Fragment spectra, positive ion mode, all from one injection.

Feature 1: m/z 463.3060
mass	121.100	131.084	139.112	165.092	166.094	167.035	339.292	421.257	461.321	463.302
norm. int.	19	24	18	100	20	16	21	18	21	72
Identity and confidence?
Losses from the precursor: C3H6 to 421.257. No confident formula. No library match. Observed at 661 s.

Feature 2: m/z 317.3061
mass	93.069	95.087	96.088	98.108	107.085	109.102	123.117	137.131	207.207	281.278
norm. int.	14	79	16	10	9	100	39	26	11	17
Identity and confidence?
Tentative formulas, best first: C19H41O3+ 0.55. The first would be C19H40O3 as [M+H]+. Under C19H41O3+: peaks explained: 137.131 C10H17+, 123.117 C9H15+, 109.102 C8H13+, 107.085 C8H11+, 95.087 C7H11+, 93.069 C7H9+. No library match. Observed at 662 s.

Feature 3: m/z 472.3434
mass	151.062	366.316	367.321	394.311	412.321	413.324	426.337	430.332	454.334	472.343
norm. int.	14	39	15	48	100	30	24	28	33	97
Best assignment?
Best ion formula, uncertain: C29H46NO4+. Estimated probability 0.51. Observed at 667 s.
Assigned peaks: m/z 472.343 precursor; m/z 454.334 C29H44NO3+ (loss of H2O); m/z 430.332 C27H44NO3+ (loss of C2H2O); m/z 426.337 C28H44NO2+ (loss of CH2O2); m/z 412.321 C27H42NO2+ (loss of C2H4O2); m/z 394.311 C27H40NO+ (loss of C2H6O3); m/z 366.316 C26H40N+

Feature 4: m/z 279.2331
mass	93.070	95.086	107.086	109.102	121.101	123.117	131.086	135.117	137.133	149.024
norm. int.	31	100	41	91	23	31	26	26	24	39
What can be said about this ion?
Likely the lipid FA 18:3 (C18H30O2, [M+H]+). Estimated probability 0.78. Observed at 668 s.
Assigned peaks: m/z 137.133 C10H17+; m/z 135.117 C10H15+; m/z 131.086 C10H11+; m/z 123.117 C9H15+; m/z 121.101 C9H13+; m/z 109.102 C8H13+; m/z 107.086 C8H11+; m/z 95.086 C7H11+; m/z 93.070 C7H9+

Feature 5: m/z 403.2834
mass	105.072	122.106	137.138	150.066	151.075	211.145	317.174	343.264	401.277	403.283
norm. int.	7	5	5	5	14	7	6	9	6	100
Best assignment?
Best ion formula, uncertain: C25H39O4+. A better scan would help confirm this. Observed at 669 s.

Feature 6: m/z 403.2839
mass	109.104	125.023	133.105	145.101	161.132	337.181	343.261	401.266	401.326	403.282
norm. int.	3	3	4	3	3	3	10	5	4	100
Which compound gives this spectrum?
Best ion formula, uncertain: C25H39O4+. A better scan would help confirm this. Observed at 671 s.

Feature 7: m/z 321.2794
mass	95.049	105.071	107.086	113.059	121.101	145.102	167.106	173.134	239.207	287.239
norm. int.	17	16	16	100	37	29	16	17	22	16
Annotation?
Best ion formula, uncertain: C21H37O2+. Estimated probability 0.84. Observed at 673 s.
Assigned peaks: m/z 287.239 C20H31O+ (loss of CH6O); m/z 173.134 C13H17+; m/z 167.106 C10H15O2+; m/z 145.102 C11H13+; m/z 121.101 C9H13+; m/z 113.059 C6H9O2+; m/z 107.086 C8H11+; m/z 105.071 C8H9+; m/z 95.049 C6H7O+
Candidates for C21H36O2 [M+H]+, with the chance of each: pregnanediol, CC(O)C1CCC2C3CCC4CC(O)CCC4(C)C3CCC12C, p=0.30; other, p=0.70

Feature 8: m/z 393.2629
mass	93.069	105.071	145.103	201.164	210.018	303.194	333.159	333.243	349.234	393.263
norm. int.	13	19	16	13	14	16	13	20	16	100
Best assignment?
Best ion formula, uncertain: C23H37O5+. A better scan would help confirm this. Observed at 676 s.

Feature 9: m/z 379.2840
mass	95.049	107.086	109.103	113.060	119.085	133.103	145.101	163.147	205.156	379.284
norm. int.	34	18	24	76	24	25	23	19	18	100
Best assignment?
Best ion formula, uncertain: C23H39O4+. Estimated probability 0.71. Observed at 688 s.
Assigned peaks: m/z 379.284 precursor; m/z 163.147 C12H19+; m/z 145.101 C11H13+; m/z 133.103 C10H13+; m/z 119.085 C9H11+; m/z 113.060 C6H9O2+; m/z 109.103 C8H13+; m/z 107.086 C8H11+; m/z 95.049 C6H7O+
Candidates for C23H38O4 [M+H]+, with the chance of each: Persenone A, CCCCCC=CCC=CCCCCCC=CC(=O)CC(O)COC(C)=O, p=0.49; other, p=0.51

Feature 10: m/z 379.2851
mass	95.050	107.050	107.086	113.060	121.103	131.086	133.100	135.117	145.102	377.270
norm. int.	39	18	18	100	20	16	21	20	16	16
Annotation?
Best ion formula, uncertain: C23H39O4+. Estimated probability 0.71. Observed at 695 s.
Assigned peaks: m/z 145.102 C11H13+; m/z 135.117 C10H15+; m/z 133.100 C10H13+; m/z 131.086 C10H11+; m/z 121.103 C9H13+; m/z 113.060 C6H9O2+; m/z 107.086 C8H11+; m/z 107.050 C7H7O+; m/z 95.050 C6H7O+
Candidates for C23H38O4 [M+H]+, with the chance of each: Persenone A, CCCCCC=CCC=CCCCCCC=CC(=O)CC(O)COC(C)=O, p=0.49; other, p=0.51

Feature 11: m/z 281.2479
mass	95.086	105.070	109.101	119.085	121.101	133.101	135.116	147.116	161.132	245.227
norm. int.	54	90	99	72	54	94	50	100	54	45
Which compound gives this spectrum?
C18H33O2+; most likely C18H32O2 as [M+H]+. No structure assigned. Estimated probability 0.79. Observed at 708 s.
Assigned peaks: m/z 245.227 C18H29+ (loss of 2 H2O); m/z 147.116 C11H15+; m/z 135.116 C10H15+; m/z 133.101 C10H13+; m/z 121.101 C9H13+; m/z 119.085 C9H11+; m/z 109.101 C8H13+; m/z 105.070 C8H9+; m/z 95.086 C7H11+

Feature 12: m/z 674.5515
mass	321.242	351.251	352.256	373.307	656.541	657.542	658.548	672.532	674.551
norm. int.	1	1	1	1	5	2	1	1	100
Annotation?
Likely inorganic or metal-containing ion. Estimated probability 0.80. Observed at 710 s.

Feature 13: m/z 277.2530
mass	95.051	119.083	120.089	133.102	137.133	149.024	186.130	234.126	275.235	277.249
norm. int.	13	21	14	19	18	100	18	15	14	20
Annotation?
Best ion formula, uncertain: C19H33O+. A better scan would help confirm this. Much of the strong signal is not assigned to this ion. Observed at 717 s.

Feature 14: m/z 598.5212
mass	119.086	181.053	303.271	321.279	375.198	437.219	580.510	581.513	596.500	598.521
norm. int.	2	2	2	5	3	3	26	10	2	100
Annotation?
Best ion formula, uncertain: C39H68NO3+. A better scan would help confirm this. Estimated probability 0.72. Observed at 720 s.
Assigned peaks: m/z 598.521 precursor; m/z 580.510 C39H66NO2+ (loss of H2O); m/z 321.279 C21H37O2+; m/z 303.271 C21H35O+; m/z 119.086 C9H11+

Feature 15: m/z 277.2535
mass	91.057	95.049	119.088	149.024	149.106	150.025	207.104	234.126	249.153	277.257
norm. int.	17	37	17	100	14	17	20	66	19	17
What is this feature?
Best ion formula, uncertain: C19H33O+. A better scan would help confirm this. Much of the strong signal is not assigned to this ion. Observed at 722 s.

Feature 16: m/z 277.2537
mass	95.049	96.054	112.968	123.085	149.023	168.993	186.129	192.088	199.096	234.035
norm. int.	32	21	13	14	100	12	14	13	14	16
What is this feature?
Best ion formula, uncertain: C19H33O+. A better scan would help confirm this. Much of the strong signal is not assigned to this ion. Observed at 723 s.

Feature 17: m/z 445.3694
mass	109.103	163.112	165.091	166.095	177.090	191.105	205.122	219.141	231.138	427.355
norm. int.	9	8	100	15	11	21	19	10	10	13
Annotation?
C29H49O3+; most likely C29H48O3 as [M+H]+. No structure assigned. Likely class: Prenol lipids. Estimated probability 0.70. Observed at 725 s.
Assigned peaks: m/z 427.355 C29H47O2+ (loss of H2O); m/z 231.138 C15H19O2+; m/z 219.141 C14H19O2+; m/z 205.122 C13H17O2+; m/z 177.090 C11H13O2+; m/z 165.091 C10H13O2+; m/z 163.112 C11H15O+; m/z 109.103 C8H13+
Candidates for C29H48O3 [M+H]+, with the chance of each: Cc1c(C)c2c(c(C)c1O)CCC(C)(CCCC(C)CCCC(C)CCCC(C)C=O)O2 (in silico), p=0.10; Cc1c(C)c2c(c(C)c1O)CC(=O)C(C)(CCCC(C)CCCC(C)CCCC(C)C)O2, p=0.07; Cc1c(C)c2c(c(C)c1O)CCC(C)(CCCC(C)CCCC(C)CCCC1(C)CO1)O2 (in silico), p=0.03; Cc1c(C)c2c(c(C)c1O)CCC(C)(CCCC(C)CCCC(C)CCC1OC1(C)C)O2 (in silico), p=0.03; other, p=0.77

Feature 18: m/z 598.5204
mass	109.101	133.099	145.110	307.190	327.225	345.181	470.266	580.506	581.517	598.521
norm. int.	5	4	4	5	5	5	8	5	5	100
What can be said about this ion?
Best ion formula, uncertain: C39H68NO3+. A better scan would help confirm this. Observed at 725 s.

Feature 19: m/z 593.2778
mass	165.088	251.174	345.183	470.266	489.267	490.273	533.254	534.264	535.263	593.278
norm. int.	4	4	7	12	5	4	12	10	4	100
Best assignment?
Best ion formula, uncertain: C35H37N4O5+. A better scan would help confirm this. Estimated probability 0.73. Observed at 727 s.
Assigned peaks: m/z 593.278 precursor; m/z 535.263 C34H35N2O4+ (loss of CH2N2O); m/z 533.254 C33H33N4O3+ (loss of C2H4O2); m/z 165.088 C5H13N2O4+

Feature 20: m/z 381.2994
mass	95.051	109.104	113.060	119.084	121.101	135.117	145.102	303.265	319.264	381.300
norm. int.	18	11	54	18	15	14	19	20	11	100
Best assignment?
No confident formula. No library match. Observed at 734 s.

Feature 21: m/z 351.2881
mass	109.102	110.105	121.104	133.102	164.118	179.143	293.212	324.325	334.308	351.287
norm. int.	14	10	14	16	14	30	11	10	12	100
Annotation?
Best ion formula, uncertain: C20H40NaO3+. Another ion of the same compound would help confirm this. Observed at 742 s.

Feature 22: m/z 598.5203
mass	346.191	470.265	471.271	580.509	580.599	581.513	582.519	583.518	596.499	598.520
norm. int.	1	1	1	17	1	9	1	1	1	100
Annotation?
Losses from the precursor: H2O to 580.509. Tentative formulas, best first: C39H68NO3+ 0.89. The first would be C39H67NO3 as [M+H]+. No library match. Observed at 744 s.

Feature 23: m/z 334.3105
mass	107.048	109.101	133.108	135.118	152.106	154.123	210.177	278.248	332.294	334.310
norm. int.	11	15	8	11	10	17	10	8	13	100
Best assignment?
Best ion formula, uncertain: C22H40NO+. A better scan would help confirm this. Observed at 754 s.

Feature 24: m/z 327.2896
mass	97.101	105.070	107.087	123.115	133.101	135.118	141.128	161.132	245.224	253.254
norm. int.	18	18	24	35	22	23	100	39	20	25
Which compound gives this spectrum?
C20H39O3+; most likely C20H38O3 as [M+H]+. No structure assigned. A better scan would help confirm this. Estimated probability 0.73. Observed at 757 s.
Assigned peaks: m/z 253.254 C17H33O+ (loss of C3H6O2); m/z 161.132 C12H17+; m/z 141.128 C9H17O+; m/z 135.118 C10H15+; m/z 133.101 C10H13+; m/z 107.087 C8H11+; m/z 105.070 C8H9+; m/z 97.101 C7H13+

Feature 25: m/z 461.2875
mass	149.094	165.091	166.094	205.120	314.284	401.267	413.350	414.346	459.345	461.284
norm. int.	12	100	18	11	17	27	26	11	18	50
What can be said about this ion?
Losses from the precursor: C2H4O2 to 401.267. Tentative formulas, best first: C22H41N2O8+ 0.13. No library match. Observed at 762 s.

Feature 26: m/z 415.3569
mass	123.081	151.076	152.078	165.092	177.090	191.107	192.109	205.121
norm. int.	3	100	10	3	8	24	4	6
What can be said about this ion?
C28H47O2+; most likely C28H46O2 as [M+H]+. No structure assigned. Likely class: Prenol lipids. Estimated probability 0.70. Observed at 762 s.
Assigned peaks: m/z 205.121 C13H17O2+; m/z 191.107 C12H15O2+; m/z 177.090 C11H13O2+; m/z 151.076 C9H11O2+
Candidates for C28H46O2 [M+H]+, with the chance of each: CC(C)=CCCC(C)CCCC(C)CCCC1(C)CCc2cc(O)c(C)c(C)c2O1, p=0.28; CC(C)=CCCC(C)CCCC(C)CCCC1(C)CCc2c(C)c(O)cc(C)c2O1, p=0.13; other, p=0.59

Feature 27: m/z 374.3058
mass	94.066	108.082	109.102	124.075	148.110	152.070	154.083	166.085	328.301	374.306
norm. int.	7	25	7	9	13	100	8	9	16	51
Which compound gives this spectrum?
Best ion formula, uncertain: C24H40NO2+. A better scan would help confirm this. Estimated probability 0.83. Observed at 769 s.
Assigned peaks: m/z 374.306 precursor; m/z 328.301 C23H38N+ (loss of CH2O2); m/z 166.085 C9H12NO2+; m/z 152.070 C8H10NO2+; m/z 124.075 C7H10NO+; m/z 109.102 C8H13+; m/z 108.082 C7H10N+; m/z 94.066 C6H8N+

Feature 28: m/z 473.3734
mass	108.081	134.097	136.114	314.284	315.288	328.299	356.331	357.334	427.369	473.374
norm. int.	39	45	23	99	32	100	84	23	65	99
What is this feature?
Losses from the precursor: CH2O2 to 427.369. By mass alone: 136.114 C9H14N+. Tentative formulas, best first: C29H49N2O3+ 0.48. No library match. Observed at 771 s.

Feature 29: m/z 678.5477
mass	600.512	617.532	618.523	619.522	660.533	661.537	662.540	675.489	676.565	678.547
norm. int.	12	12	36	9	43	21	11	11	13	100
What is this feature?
Losses from the precursor: H2O to 660.533, C2H4O2 to 618.523. No confident formula. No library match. Observed at 771 s.

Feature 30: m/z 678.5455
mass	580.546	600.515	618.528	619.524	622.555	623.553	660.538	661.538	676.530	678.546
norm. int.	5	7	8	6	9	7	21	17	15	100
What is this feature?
Losses from the precursor: H2O to 660.538, C2H4O2 to 618.528. No confident formula. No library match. Observed at 779 s.

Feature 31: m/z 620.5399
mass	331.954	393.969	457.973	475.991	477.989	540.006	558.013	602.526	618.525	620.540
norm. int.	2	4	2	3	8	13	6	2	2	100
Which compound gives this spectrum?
Likely inorganic or metal-containing ion. Estimated probability 0.80. Observed at 785 s.

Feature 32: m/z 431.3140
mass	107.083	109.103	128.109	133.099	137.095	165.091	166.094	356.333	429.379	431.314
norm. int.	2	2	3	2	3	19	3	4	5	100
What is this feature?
By mass alone: 128.109 C7H14NO+, 109.103 C8H13+. No confident formula. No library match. Observed at 787 s.

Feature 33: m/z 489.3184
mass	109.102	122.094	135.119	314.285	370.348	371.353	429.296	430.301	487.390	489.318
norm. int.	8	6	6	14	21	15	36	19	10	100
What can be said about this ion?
Losses from the precursor: C2H4O2 to 429.296. By mass alone: 135.119 C10H15+, 109.102 C8H13+. Tentative formulas, best first: C28H45N2O3S+ 0.08. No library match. Observed at 790 s.

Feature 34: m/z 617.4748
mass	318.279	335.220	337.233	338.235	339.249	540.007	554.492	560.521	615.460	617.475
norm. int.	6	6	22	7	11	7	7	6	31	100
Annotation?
Best ion formula, uncertain: C36H66NaO6+. A better scan would help confirm this. Observed at 792 s.

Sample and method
Organisms in the study include: Homo sapiens, Rattus norvegicus
Mass spectrometer: maXis
Preparation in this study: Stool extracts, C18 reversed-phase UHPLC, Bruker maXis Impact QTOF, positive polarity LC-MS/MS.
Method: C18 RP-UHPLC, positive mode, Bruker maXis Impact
Material: stool
Data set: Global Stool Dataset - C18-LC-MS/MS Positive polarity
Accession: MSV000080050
